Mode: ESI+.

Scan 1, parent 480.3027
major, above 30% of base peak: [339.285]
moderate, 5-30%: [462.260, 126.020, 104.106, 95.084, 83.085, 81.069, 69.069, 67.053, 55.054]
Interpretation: Neutral losses: C2H8NO4P to 339.285. Low-mass fragments fit 104.106 C5H14NO+, 83.085 C6H11+, 69.069 C5H9+, 55.054 C4H7+. Observed at 448 s.

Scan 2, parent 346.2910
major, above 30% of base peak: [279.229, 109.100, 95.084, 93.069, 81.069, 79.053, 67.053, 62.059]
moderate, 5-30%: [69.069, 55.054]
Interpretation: Low-mass fragments fit 69.069 C5H9+, 62.059 C2H8NO+, 55.054 C4H7+. Observed at 453 s.

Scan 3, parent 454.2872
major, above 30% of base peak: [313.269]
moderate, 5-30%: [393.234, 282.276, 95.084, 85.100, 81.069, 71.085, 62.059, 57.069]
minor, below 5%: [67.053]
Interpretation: Neutral losses: C2H8NO4P to 313.269. Low-mass fragments fit 85.100 C6H13+, 71.085 C5H11+, 62.059 C2H8NO+, 57.069 C4H9+. Observed at 448 s.

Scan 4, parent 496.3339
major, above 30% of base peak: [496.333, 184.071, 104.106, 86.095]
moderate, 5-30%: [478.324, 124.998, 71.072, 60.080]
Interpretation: Low-mass fragments fit 86.095 C5H12N+, 60.080 C3H10N+. Observed at 449 s.

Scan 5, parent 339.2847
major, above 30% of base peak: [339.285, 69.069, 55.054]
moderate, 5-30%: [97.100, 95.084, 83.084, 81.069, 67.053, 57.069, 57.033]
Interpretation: Low-mass fragments fit 83.084 C6H11+, 69.069 C5H9+, 67.053 C5H7+, 57.069 C4H9+, 57.033 C3H5O+, 55.054 C4H7+. Observed at 453 s.

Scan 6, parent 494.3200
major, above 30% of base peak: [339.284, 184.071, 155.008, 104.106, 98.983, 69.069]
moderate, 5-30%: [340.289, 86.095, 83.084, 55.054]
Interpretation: Low-mass fragments fit 86.095 C5H12N+, 83.084 C6H11+, 69.069 C5H9+, 55.054 C4H7+. Observed at 453 s.

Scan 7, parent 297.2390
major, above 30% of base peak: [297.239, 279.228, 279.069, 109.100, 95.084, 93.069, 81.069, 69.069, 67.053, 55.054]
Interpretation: Neutral losses: H2O to 279.228. Low-mass fragments fit 69.069 C5H9+, 55.054 C4H7+. Observed at 453 s.

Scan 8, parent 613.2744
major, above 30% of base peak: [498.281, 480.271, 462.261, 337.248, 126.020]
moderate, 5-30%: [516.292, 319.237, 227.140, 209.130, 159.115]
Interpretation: Unknown. Observed at 449 s.

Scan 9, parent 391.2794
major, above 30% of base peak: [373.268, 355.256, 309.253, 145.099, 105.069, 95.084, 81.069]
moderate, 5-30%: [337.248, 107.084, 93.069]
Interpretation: Neutral losses: H2O to 373.268, 3 H2O to 337.248. Observed at 453 s.

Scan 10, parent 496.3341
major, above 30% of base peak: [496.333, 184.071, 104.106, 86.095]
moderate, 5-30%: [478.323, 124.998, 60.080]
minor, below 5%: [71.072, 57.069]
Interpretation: Low-mass fragments fit 86.095 C5H12N+, 60.080 C3H10N+. Observed at 452 s.

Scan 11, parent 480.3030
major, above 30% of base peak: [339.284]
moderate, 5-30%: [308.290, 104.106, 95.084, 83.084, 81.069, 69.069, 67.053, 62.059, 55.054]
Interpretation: Neutral losses: C2H8NO4P to 339.284. Low-mass fragments fit 83.084 C6H11+, 69.069 C5H9+, 62.059 C2H8NO+, 55.054 C4H7+. Observed at 452 s.

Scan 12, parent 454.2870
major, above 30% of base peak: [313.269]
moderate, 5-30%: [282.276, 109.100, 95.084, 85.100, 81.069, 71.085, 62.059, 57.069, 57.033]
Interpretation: Neutral losses: C2H8NO4P to 313.269. Low-mass fragments fit 85.100 C6H13+, 71.085 C5H11+, 62.059 C2H8NO+, 57.069 C4H9+, 57.033 C3H5O+. Observed at 456 s.

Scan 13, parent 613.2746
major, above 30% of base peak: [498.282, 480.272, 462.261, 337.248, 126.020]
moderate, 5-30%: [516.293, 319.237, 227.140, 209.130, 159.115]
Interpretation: No annotation. Observed at 452 s.

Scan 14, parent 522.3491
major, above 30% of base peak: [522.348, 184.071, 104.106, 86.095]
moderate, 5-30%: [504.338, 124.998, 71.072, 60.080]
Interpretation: Low-mass fragments fit 86.095 C5H12N+, 60.080 C3H10N+. Observed at 454 s.

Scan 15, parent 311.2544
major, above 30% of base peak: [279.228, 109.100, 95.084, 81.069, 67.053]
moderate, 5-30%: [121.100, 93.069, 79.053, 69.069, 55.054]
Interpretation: Neutral losses: CH4O to 279.228. Low-mass fragments fit 69.069 C5H9+, 55.054 C4H7+. Observed at 452 s.

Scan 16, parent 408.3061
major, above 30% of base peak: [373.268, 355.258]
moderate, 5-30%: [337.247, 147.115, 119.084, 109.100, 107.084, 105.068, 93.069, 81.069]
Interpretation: Neutral losses: H2O + NH3 to 373.268. Observed at 454 s.

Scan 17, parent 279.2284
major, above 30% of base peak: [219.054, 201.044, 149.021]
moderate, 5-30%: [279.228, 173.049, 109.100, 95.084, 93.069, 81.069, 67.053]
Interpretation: No confident match or formula. Observed at 451 s.

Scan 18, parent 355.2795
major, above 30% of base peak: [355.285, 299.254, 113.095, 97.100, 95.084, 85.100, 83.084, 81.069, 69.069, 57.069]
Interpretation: Low-mass fragments fit 97.100 C7H13+, 85.100 C6H13+, 83.084 C6H11+, 69.069 C5H9+, 57.069 C4H9+. Observed at 451 s.

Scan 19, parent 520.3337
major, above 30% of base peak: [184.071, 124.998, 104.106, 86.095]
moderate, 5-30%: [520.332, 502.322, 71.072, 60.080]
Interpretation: Low-mass fragments fit 86.095 C5H12N+, 60.080 C3H10N+. Observed at 454 s.

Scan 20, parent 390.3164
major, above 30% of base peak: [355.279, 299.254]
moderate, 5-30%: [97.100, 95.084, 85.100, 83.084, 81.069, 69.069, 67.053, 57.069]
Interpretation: Neutral losses: H2O + NH3 to 355.279, C3H9NO2 to 299.254. Low-mass fragments fit 85.100 C6H13+, 83.084 C6H11+, 69.069 C5H9+, 67.053 C5H7+, 57.069 C4H9+. Observed at 449 s.

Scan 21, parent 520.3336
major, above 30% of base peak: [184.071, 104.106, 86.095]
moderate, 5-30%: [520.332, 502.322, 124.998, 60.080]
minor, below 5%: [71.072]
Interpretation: Low-mass fragments fit 86.095 C5H12N+, 60.080 C3H10N+. Observed at 451 s.

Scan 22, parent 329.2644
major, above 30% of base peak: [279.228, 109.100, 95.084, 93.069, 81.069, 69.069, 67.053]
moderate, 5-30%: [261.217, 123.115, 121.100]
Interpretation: Low-mass fragments fit 69.069 C5H9+. Observed at 455 s.

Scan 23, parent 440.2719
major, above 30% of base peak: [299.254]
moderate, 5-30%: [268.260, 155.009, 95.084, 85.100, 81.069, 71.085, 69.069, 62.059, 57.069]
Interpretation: Neutral losses: C2H8NO4P to 299.254. Low-mass fragments fit 85.100 C6H13+, 71.085 C5H11+, 69.069 C5H9+, 62.059 C2H8NO+, 57.069 C4H9+. Observed at 453 s.

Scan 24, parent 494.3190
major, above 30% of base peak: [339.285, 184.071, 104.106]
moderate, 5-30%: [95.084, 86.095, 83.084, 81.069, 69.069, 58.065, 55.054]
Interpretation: Low-mass fragments fit 86.095 C5H12N+, 83.084 C6H11+, 69.069 C5H9+, 58.065 C3H8N+, 55.054 C4H7+. Observed at 450 s.

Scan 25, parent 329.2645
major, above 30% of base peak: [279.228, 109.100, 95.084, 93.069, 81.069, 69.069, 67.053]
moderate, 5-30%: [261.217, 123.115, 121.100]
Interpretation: Low-mass fragments fit 69.069 C5H9+. Observed at 451 s.

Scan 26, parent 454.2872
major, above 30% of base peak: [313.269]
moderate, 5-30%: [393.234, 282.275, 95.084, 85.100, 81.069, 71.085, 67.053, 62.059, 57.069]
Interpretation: Neutral losses: C2H8NO4P to 313.269. Low-mass fragments fit 71.085 C5H11+, 62.059 C2H8NO+, 57.069 C4H9+. Observed at 451 s.

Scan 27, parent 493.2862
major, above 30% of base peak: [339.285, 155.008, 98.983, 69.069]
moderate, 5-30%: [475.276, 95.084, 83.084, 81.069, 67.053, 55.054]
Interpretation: Neutral losses: H2O to 475.276. Low-mass fragments fit 83.084 C6H11+, 69.069 C5H9+, 55.054 C4H7+. Observed at 457 s.

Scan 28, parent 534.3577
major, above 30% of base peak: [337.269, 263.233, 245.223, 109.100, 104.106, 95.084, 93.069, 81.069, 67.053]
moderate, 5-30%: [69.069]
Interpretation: Low-mass fragments fit 69.069 C5H9+. Observed at 454 s.

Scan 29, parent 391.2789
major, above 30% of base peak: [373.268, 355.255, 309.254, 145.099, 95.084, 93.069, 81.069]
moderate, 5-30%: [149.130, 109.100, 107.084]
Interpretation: Neutral losses: H2O to 373.268. Observed at 448 s.

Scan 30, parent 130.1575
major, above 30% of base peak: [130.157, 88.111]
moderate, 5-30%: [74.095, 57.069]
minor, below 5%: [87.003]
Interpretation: Neutral losses: C3H6 to 88.111, C4H8 to 74.095. Low-mass fragments fit 88.111 C5H14N+, 74.095 C4H12N+, 57.069 C4H9+. Observed at 455 s.

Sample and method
Organism: Mus musculus
Mass spectrometer: Q Exactive
Run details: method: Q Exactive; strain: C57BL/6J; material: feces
Title: Hyperglycemic Gut Antibiotic Resilience
Repository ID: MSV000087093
